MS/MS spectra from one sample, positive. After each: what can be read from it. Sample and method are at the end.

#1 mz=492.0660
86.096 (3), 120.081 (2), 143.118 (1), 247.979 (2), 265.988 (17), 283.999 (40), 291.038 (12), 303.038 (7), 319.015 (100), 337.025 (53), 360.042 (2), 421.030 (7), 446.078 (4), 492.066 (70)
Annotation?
Formula candidates: C14H22NO16S+, score 0.13.

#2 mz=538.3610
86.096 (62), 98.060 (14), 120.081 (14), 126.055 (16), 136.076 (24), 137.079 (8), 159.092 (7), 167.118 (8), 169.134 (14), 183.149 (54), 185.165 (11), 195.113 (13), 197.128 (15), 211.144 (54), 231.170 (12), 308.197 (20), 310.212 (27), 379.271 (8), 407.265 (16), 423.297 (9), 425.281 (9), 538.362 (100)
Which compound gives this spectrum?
Small ions: 169.134 C9H17N2O+, 167.118 C9H15N2O+, 159.092 C10H11N2+, 136.076 C8H10NO+, 126.055 C6H8NO2+, 120.081 C8H10N+, 98.060 C5H8NO+, 86.096 C5H12N+. Commonly read as 136.076 (tyrosine immonium), 120.081 (phenylalanine immonium), 86.096 (leucine or isoleucine immonium), though other structures fit. Formula candidates: C27H48N5O6+, score 0.08.

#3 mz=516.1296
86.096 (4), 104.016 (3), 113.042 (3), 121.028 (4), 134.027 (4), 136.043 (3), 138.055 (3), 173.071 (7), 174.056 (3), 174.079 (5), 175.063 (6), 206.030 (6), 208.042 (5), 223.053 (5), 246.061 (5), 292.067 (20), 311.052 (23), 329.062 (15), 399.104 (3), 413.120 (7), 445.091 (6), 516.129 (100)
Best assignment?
Small ions: 138.055 C7H8NO2+, 86.096 C5H12N+. Commonly read as 86.096 (leucine or isoleucine immonium), though other structures fit.

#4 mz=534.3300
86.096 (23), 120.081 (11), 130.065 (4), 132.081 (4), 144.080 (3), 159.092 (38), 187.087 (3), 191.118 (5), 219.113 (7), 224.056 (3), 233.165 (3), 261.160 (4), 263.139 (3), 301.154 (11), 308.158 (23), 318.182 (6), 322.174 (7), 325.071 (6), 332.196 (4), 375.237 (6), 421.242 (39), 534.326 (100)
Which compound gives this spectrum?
Small ions: 159.092 C10H11N2+, 144.080 C10H10N+, 132.081 C9H10N+, 130.065 C9H8N+, 120.081 C8H10N+, 86.096 C5H12N+. Commonly read as 159.092 (tryptophan immonium), 120.081 (phenylalanine immonium), 86.096 (leucine or isoleucine immonium), though other structures fit.

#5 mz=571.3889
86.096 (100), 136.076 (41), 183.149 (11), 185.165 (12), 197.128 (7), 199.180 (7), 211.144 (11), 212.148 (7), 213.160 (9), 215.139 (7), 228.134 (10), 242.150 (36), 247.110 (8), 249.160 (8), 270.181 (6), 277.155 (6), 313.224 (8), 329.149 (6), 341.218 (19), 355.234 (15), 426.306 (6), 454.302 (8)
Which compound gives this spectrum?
Small ions: 136.076 C8H10NO+, 86.096 C5H12N+. Commonly read as 136.076 (tyrosine immonium), 86.096 (leucine or isoleucine immonium), though other structures fit.

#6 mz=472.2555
86.096 (100, C5H12N+), 127.087 (100, C6H11N2O+), 130.065 (7, C9H8N+), 132.081 (9, C9H10N+), 132.102 (5, C6H14NO2+), 143.118 (17, C7H15N2O+), 144.081 (8, C10H10N+), 155.081 (92, C7H11N2O2+), 159.092 (100, C10H11N2+), 170.060 (6, C11H8NO+), 171.113 (19, C8H15N2O2+), 189.123 (10, C8H17N2O3+), 228.135 (12, C10H18N3O3+), 284.196 (6, C14H26N3O3+ (loss of C10H8N2O2)), 301.155 (24, C17H21N2O3+ (loss of C7H13N3O2)), 302.208 (5, C14H28N3O4+ (loss of C10H6N2O)), 313.165 (9, C17H21N4O2+ (loss of C7H13NO3)), 313.224 (7, C15H29N4O3+ (loss of C9H5NO2)), 318.181 (13, C17H24N3O3+ (loss of C7H10N2O2)), 341.161 (33, C18H21N4O3+ (loss of C6H13NO2)), 341.219 (7, C16H29N4O4+ (loss of C8H5NO)), 472.256 (20, C24H34N5O5+ (precursor))
Annotation?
Tentatively CC(C)CC(NC(=O)C(Cc1c[nH]c2ccccc12)NC(=O)C1CCCN1C(=O)CN)C(=O)O or a related isomer (C24H33N5O5, [M+H]+). Likely class: Polypeptides.

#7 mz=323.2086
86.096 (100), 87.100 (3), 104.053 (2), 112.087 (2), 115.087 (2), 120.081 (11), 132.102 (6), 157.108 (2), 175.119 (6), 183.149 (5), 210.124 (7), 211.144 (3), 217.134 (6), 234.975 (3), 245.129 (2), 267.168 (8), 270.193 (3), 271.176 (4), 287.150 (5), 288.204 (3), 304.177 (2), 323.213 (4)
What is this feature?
Small ions: 132.102 C6H14NO2+, 120.081 C8H10N+, 86.096 C5H12N+. Commonly read as 86.096 (leucine or isoleucine immonium), though other structures fit.

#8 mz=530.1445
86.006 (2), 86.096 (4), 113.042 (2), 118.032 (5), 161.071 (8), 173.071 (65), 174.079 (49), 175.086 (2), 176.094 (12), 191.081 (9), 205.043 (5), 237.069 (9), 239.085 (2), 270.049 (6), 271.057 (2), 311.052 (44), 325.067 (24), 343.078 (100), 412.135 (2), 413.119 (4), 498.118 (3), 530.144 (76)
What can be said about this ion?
Formula candidates: C21H28N3O11S+, score 0.49.

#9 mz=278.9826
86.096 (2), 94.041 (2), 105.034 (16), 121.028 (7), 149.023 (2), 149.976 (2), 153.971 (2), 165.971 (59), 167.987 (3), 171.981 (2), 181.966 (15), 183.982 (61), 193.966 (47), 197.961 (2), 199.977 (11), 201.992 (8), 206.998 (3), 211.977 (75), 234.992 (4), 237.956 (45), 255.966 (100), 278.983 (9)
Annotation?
Likely inorganic or metal-containing ion.

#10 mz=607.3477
86.096 (100, C5H12N+), 115.087 (4, C5H11N2O+), 118.086 (3), 120.081 (37, C8H10N+), 143.081 (8, C6H11N2O2+), 162.091 (3), 205.118 (12, C8H17N2O4+), 207.113 (12, C11H15N2O2+), 211.144 (8, C11H19N2O2+), 217.097 (3), 230.113 (4), 233.165 (8, C14H21N2O+), 235.108 (17, C12H15N2O3+), 256.166 (28, C12H22N3O3+), 261.159 (4, C15H21N2O2+), 288.134 (3), 327.067 (5), 334.175 (4, C17H24N3O4+), 343.198 (3), 352.187 (10, C17H26N3O5+), 375.242 (4), 403.236 (4)
Annotation?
Likely formula C29H46N6O8 ([M+H]+, ion C29H47N6O8+). Likely class: Polypeptides.

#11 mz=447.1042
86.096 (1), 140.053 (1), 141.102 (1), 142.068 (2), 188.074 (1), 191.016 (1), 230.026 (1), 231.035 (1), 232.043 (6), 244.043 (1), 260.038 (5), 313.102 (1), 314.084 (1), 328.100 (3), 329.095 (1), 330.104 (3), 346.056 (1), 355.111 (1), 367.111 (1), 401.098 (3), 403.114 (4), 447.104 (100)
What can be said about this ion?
Mass differences fit CO2 to 403.114, CH2O2 to 401.098. Formula candidates: C21H23N2O5S2+, score 0.80. Top candidate: [M+H]+ of C21H22N2O5S2. Under C21H23N2O5S2+: fragment formulas: 403.114 C20H23N2O3S2+, 401.098 C20H21N2O3S2+, 367.111 C20H19N2O3S+, 355.111 C19H19N2O3S+, 346.056 C17H16NO3S2+, 329.095 C17H17N2O3S+, 328.100 C18H18NO3S+, 314.084 C17H16NO3S+, 260.038 C13H10NO3S+, 244.043 C13H10NO2S+, 232.043 C12H10NO2S+, 230.026 C12H8NO2S+, 191.016 C10H7O2S+, 188.074 C8H14NO2S+, 142.068 C7H12NS+, 141.102 C7H13N2O+, 140.053 C7H10NS+, 86.096 C5H12N+.

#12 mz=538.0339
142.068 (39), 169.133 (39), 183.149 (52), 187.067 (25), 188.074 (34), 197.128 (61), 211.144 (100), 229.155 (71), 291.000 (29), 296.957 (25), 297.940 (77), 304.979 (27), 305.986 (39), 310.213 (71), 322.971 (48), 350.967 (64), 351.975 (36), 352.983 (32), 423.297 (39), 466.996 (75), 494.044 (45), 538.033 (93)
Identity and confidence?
Mass differences fit CO2 to 494.044.

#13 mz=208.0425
84.960 (62), 89.006 (4, C3H5OS+ (loss of C7H5NO)), 102.970 (11), 120.044 (60, C7H6NO+ (loss of C3H4OS)), 120.981 (4), 121.028 (1), 125.986 (11), 137.005 (2), 143.997 (27), 149.059 (2), 150.037 (1), 162.007 (3), 162.055 (1), 167.013 (2), 178.032 (56, C9H8NOS+ (loss of CH2O)), 179.040 (1), 190.032 (9, C10H8NOS+ (loss of H2O)), 208.043 (100, C10H10NO2S+ (precursor))
Annotation?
Likely formula C10H9NO2S ([M+H]+, ion C10H10NO2S+).
Possible structures for C10H9NO2S [M+H]+ (probability): 2-(2-hydroxyphenyl)-4,5-dihydro-1,3-thiazole-4-carbaldehyde, O=CC1CSC(c2ccccc2O)=N1, p=0.15 | 2-[5-(hydroxymethyl)-1,3-thiazol-2-yl]phenol, OCc1cnc(-c2ccccc2O)s1, p=0.07 | not listed, p=0.78

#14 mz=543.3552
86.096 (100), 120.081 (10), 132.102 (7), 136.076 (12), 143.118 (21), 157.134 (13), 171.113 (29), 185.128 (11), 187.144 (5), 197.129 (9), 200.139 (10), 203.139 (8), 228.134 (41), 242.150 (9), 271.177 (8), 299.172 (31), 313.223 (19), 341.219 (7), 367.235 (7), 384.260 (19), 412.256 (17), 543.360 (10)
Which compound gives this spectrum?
Small ions: 171.113 C8H15N2O2+, 157.134 C8H17N2O+, 143.118 C7H15N2O+, 136.076 C8H10NO+, 132.102 C6H14NO2+, 120.081 C8H10N+, 86.096 C5H12N+. Commonly read as 86.096 (leucine or isoleucine immonium), though other structures fit.

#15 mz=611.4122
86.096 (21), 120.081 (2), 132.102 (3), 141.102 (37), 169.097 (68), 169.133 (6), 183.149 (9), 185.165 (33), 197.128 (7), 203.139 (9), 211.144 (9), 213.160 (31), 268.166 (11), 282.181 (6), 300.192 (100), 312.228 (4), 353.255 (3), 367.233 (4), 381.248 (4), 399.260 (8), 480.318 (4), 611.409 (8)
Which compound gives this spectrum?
Small ions: 169.133 C9H17N2O+, 169.097 C8H13N2O2+, 141.102 C7H13N2O+, 86.096 C5H12N+. Commonly read as 86.096 (leucine or isoleucine immonium), though other structures fit. Formula candidates: C30H55N6O7+, score 0.19.

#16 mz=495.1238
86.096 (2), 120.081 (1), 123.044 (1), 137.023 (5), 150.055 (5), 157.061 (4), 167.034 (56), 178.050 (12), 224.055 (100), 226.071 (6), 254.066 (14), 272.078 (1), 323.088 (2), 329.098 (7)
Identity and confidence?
Formula candidates: C21H23N2O12+, score 0.39.

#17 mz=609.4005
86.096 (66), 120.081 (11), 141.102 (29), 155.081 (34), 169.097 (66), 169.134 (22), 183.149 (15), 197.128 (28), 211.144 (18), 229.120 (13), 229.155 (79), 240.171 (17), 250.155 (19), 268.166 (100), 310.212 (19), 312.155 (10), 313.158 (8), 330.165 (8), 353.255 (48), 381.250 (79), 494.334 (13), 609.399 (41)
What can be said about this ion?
Small ions: 169.134 C9H17N2O+, 169.097 C8H13N2O2+, 155.081 C7H11N2O2+, 141.102 C7H13N2O+, 120.081 C8H10N+, 86.096 C5H12N+. Commonly read as 86.096 (leucine or isoleucine immonium), though other structures fit.

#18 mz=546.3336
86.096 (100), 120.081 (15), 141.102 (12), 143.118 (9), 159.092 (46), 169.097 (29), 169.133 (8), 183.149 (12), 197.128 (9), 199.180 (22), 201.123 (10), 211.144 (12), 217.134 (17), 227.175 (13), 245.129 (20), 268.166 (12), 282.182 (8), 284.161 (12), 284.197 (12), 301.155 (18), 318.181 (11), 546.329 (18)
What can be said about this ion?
Small ions: 169.133 C9H17N2O+, 169.097 C8H13N2O2+, 159.092 C10H11N2+, 143.118 C7H15N2O+, 141.102 C7H13N2O+, 120.081 C8H10N+, 86.096 C5H12N+. Commonly read as 159.092 (tryptophan immonium), 86.096 (leucine or isoleucine immonium), though other structures fit. Formula candidates: C33H44N3O4+, score 0.11. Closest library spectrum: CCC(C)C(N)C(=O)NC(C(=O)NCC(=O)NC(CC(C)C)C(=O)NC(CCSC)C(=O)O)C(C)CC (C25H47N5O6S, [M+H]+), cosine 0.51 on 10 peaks; too weak to name it.

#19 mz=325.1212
103.054 (2), 104.053 (26, C4H10NS+), 120.081 (100, C8H10N+), 131.049 (2), 149.060 (2), 160.043 (2), 166.086 (54, C9H12NO2+ (loss of C6H9NO2S)), 203.027 (1), 219.988 (4), 222.022 (5, C10H8NO3S+ (loss of C5H13NO)), 231.113 (1), 261.015 (3), 277.118 (1), 297.126 (1), 307.020 (8), 307.111 (5, C15H19N2O3S+ (loss of H2O))
Which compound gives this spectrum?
Likely N-formylmethionylphenylalanine, CSCCC(NC=O)C(=O)NC(Cc1ccccc1)C(=O)O or a close isomer (C15H20N2O4S, [M+H]+). Likely class: Carboxylic acids and derivatives.
Possible structures for C15H20N2O4S [M+H]+ (probability): N-formylmethionylphenylalanine, CSCCC(NC=O)C(=O)NC(Cc1ccccc1)C(=O)O, p=0.75 | not listed, p=0.25

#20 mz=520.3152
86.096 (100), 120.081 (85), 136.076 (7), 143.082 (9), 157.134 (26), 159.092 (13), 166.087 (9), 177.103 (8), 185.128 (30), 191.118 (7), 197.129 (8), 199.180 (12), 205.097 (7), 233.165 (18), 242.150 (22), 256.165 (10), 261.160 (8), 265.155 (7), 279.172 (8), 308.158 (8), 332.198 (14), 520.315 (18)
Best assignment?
Small ions: 166.087 C9H12NO2+, 159.092 C10H11N2+, 157.134 C8H17N2O+, 143.082 C6H11N2O2+, 136.076 C8H10NO+, 120.081 C8H10N+, 86.096 C5H12N+. Commonly read as 120.081 (phenylalanine immonium), 86.096 (leucine or isoleucine immonium), though other structures fit.

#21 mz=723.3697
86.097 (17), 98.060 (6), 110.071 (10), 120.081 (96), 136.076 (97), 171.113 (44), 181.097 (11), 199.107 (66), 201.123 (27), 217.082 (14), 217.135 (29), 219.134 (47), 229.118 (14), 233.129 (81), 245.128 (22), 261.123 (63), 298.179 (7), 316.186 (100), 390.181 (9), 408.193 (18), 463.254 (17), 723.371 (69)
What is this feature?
Small ions: 171.113 C8H15N2O2+, 136.076 C8H10NO+, 120.081 C8H10N+, 110.071 C5H8N3+, 98.060 C5H8NO+, 86.097 C5H12N+. Commonly read as 136.076 (tyrosine immonium), 120.081 (phenylalanine immonium), 86.097 (leucine or isoleucine immonium), though other structures fit.

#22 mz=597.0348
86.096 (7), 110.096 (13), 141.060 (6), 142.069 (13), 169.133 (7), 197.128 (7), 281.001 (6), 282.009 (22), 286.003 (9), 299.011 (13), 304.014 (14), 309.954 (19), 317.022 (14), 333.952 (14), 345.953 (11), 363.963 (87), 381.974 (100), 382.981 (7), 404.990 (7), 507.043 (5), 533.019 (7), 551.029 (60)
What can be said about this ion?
Mass differences fit CH2O2 to 551.029. Small ions: 169.133 C9H17N2O+, 110.096 C7H12N+, 86.096 C5H12N+.
